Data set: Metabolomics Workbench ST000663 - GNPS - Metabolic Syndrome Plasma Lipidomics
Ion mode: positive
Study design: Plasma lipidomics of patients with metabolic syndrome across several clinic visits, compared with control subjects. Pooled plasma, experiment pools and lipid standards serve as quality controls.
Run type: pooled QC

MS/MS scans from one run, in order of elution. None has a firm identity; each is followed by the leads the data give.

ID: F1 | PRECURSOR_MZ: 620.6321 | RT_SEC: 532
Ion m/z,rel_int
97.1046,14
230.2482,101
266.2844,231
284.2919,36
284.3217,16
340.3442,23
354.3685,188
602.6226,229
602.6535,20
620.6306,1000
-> Ion C41H82NO2+, likely [M+H-H2O]+ of C41H83NO3; structure open.
Assigned peaks: 620.6306 C41H82NO2+ (precursor) | 602.6226 C41H80NO+ loss of H2O | 266.2844 C18H36N+ | 230.2482 C14H32NO+

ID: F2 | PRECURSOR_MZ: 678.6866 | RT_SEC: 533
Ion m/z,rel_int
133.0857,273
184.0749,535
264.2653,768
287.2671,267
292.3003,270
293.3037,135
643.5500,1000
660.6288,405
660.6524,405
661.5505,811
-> Reads as inorganic or metal-containing ion. A better scan would help confirm this.

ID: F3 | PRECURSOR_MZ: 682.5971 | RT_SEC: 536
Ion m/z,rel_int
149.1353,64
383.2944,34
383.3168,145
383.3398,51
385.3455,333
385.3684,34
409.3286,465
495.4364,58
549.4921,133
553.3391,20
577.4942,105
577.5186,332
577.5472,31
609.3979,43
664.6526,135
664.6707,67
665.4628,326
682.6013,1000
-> Composition C41H80NO6+; not identified further. A better scan would help confirm this.

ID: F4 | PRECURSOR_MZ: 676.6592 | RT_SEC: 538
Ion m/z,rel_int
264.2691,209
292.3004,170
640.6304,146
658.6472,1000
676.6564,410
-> A weak lead: Cer 44:2;O2, C44H85NO3, [M+H]+.
Assigned peaks: 676.6564 C44H86NO3+ (precursor) | 658.6472 C44H84NO2+ loss of H2O | 292.3004 C20H38N+ | 264.2691 C18H34N+

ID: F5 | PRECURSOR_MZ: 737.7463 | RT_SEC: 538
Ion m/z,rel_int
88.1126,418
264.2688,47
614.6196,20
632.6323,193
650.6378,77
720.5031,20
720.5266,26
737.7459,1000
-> Ranked ion formulas (unconfirmed): C47H97N2O3+ 0.13. Low-mass fragments fit 88.1126 C5H14N+.

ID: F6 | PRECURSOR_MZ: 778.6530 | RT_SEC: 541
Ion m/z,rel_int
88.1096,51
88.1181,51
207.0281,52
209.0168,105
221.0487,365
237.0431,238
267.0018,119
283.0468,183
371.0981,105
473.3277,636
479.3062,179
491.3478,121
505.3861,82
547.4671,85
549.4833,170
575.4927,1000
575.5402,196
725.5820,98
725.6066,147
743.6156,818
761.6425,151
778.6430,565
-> Tentative composition C47H88NO7+. The call may need more than this one scan.

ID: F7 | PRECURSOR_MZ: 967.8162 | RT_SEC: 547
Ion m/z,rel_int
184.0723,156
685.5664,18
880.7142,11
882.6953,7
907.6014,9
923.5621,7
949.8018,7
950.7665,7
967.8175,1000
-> Tentative composition C57H112N2O7P+. A better scan would help confirm this.
Assigned peaks: 967.8175 C57H112N2O7P+ (precursor) | 880.7142 C52H99NO7P+ loss of C5H13N | 685.5664 C39H78N2O5P+ | 184.0723 C5H15NO4P+

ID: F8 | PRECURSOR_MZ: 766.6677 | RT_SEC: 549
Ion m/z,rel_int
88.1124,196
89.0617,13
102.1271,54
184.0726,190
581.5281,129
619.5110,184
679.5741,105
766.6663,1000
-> Low-mass fragments fit 102.1271 C6H16N+, 88.1124 C5H14N+.

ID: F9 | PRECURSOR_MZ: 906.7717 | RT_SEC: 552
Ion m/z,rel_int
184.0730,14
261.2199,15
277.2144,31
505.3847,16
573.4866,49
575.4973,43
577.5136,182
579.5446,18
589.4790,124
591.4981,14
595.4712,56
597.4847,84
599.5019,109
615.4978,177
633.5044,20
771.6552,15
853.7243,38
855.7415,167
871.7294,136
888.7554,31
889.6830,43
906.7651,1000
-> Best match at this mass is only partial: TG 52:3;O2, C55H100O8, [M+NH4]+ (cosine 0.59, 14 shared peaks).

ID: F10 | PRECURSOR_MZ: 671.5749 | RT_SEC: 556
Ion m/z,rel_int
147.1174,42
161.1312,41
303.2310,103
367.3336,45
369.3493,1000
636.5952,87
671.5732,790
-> Tentative composition C47H75O2+.

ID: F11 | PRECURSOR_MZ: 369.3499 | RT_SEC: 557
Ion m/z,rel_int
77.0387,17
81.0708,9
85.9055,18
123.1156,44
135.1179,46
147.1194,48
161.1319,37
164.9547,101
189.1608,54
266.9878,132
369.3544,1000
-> Composition C27H45+; not identified further. A better scan would help confirm this.

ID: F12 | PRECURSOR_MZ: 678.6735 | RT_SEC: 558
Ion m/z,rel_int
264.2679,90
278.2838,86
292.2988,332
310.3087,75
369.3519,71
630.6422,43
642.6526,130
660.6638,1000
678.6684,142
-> A weak lead: Cer 44:1;O2, C44H87NO3, [M+H]+.
Assigned peaks: 660.6638 C44H86NO2+ loss of H2O | 642.6526 C44H84NO+ loss of 2 H2O | 369.3519 C27H45+ | 310.3087 C20H40NO+ | 292.2988 C20H38N+ | 278.2838 C19H36N+ | 264.2679 C18H34N+

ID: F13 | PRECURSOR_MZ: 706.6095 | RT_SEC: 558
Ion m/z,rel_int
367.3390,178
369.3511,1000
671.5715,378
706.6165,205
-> Tentative composition C47H80NO3+. Another ion of the same compound would help confirm this.
Assigned peaks: 706.6165 C47H80NO3+ (precursor) | 369.3511 C27H45+ | 367.3390 C27H43+

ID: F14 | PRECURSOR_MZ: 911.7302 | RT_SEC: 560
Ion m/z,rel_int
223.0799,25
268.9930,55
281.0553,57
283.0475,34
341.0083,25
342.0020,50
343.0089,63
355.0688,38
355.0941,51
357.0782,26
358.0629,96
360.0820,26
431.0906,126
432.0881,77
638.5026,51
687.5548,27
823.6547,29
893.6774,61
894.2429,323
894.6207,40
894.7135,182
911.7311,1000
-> Tentative composition C55H100NaO8+. Another ion of the same compound would help confirm this.

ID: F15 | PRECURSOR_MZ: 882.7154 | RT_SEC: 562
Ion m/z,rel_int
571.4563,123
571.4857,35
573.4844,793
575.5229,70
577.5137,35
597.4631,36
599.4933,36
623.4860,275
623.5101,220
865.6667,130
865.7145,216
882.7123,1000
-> Tentative composition C55H96NO7+. A better scan would help confirm this.
Assigned peaks: 882.7123 C55H96NO7+ (precursor) | 865.7145 C55H95NO6+• | 623.5101 C37H69NO6+• | 623.4860 C37H67O7+ | 573.4844 C37H65O4+ | 571.4563 C33H63O7+

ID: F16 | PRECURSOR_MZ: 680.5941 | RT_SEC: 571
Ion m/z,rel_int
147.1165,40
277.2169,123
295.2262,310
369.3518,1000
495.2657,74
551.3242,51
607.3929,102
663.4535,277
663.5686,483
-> [M+NH4]+ of C45H74O3; a weak lead is CCCc1oc(CCCCCCCCC(=O)OC2CCC3(C)C(=CCC4C3CCC3(C)C(C(C)CCCC(C)C)CCC43)C2)c(C)c1C or something close to it.
Assigned peaks: 663.5686 C45H75O3+ loss of NH3 | 369.3518 C27H45+ | 295.2262 C18H31O3+ | 277.2169 C18H29O2+ | 147.1165 C11H15+
Structure candidates for C45H74O3 [M+NH4]+, most likely first: 0.14 CCCCCc1oc(CCCCCCC(=O)OC2CCC3(C)C(=CCC4C3CCC3(C)C(C(C)CCCC(C)C)CCC43)C2)c(C)c1C | 0.10 CCCc1oc(CCCCCCCCC(=O)OC2CCC3(C)C(=CCC4C3CCC3(C)C(C(C)CCCC(C)C)CCC43)C2)c(C)c1C | 0.76 something else

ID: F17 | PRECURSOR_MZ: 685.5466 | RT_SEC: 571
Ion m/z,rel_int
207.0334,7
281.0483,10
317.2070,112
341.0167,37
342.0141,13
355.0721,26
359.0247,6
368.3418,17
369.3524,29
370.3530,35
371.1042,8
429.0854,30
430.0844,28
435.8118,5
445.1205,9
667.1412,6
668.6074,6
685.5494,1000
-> Tentative composition C45H74NaO3+. A better scan would help confirm this.

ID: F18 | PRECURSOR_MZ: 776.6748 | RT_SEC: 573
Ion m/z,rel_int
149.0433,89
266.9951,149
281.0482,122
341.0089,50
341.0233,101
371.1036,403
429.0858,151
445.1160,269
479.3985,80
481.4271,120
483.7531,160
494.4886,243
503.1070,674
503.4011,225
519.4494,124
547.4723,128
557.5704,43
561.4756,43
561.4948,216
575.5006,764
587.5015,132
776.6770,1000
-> Composition C48H90NO6+; not identified further.

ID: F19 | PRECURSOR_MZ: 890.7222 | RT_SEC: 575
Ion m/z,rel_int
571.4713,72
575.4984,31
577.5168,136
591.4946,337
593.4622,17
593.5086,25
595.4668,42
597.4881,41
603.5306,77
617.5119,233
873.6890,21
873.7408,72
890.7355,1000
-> Composition C57H96NO6+; not identified further. A better scan would help confirm this.

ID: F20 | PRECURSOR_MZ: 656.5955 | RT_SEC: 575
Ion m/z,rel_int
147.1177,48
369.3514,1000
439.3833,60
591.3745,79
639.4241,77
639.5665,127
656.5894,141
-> Ion C43H78NO3+, likely [M+NH4]+ of C43H74O3; structure open.
Assigned peaks: 369.3514 C27H45+ | 147.1177 C11H15+

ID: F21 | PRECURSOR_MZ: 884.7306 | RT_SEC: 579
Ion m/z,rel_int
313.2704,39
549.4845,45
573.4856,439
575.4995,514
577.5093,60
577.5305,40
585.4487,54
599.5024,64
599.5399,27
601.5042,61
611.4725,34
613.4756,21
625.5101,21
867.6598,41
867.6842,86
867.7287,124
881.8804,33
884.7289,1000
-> Composition C55H98NO7+; not identified further. Class: Glycerolipids. A better scan would help confirm this.
Assigned peaks: 884.7289 C55H98NO7+ (precursor) | 867.7287 C55H97NO6+• | 601.5042 C35H69O7+ | 599.5399 C40H71O3+ | 599.5024 C39H67O4+ | 585.4487 C37H61O5+ | 577.5093 C36H67NO4+• | 573.4856 C37H65O4+ | 549.4845 C35H65O4+

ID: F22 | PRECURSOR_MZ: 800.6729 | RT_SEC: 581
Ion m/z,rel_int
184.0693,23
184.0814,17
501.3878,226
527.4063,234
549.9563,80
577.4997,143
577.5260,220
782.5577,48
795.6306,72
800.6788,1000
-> Composition C48H91NNaO6+; not identified further. Another ion of the same compound would help confirm this.
